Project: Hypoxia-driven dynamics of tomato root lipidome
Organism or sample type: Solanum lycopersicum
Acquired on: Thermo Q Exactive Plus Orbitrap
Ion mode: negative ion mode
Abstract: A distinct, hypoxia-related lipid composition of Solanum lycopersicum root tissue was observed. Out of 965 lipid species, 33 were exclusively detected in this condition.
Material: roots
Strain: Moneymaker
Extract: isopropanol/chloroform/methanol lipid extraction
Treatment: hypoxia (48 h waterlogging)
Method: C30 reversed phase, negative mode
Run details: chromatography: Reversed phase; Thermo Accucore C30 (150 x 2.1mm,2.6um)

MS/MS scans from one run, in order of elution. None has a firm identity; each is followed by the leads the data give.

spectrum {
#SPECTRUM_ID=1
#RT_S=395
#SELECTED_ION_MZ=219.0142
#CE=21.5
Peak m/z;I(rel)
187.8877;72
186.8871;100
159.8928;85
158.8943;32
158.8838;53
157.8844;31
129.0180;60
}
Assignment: Reads as inorganic or metal-containing ion.

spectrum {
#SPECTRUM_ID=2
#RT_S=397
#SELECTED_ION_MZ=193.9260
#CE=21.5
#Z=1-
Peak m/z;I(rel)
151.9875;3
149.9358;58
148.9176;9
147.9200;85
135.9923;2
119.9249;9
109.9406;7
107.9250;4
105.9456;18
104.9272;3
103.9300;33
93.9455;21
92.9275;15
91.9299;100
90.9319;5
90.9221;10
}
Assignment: Reads as inorganic or metal-containing ion.

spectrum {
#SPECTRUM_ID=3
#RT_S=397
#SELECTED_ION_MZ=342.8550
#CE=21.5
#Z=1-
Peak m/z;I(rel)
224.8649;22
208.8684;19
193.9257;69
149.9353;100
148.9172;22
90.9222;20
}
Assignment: Reads as inorganic or metal-containing ion.

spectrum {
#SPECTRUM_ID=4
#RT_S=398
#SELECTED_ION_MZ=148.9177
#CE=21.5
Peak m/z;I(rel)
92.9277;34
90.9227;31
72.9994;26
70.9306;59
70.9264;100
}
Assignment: Reads as inorganic or metal-containing ion.

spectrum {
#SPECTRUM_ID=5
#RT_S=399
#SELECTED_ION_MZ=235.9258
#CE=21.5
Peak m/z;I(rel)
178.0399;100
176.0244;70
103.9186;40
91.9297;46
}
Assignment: Reads as inorganic or metal-containing ion. A better scan would help confirm this.

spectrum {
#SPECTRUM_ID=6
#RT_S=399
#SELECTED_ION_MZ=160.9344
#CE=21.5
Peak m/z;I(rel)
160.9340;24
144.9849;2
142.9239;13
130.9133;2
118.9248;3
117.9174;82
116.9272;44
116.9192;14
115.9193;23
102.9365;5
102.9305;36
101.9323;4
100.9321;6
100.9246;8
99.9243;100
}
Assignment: Reads as inorganic or metal-containing ion. The spectrum may be mixed.

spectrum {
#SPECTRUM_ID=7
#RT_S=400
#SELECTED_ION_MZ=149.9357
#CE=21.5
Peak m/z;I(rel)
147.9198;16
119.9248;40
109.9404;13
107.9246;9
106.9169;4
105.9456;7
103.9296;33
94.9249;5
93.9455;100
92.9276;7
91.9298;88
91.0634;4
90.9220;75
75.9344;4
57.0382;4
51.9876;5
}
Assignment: Reads as inorganic or metal-containing ion.

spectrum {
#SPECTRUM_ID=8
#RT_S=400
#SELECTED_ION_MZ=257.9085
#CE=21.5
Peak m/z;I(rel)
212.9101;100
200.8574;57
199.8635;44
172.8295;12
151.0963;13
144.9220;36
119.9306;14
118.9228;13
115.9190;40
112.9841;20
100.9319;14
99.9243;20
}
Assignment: Reads as inorganic or metal-containing ion.
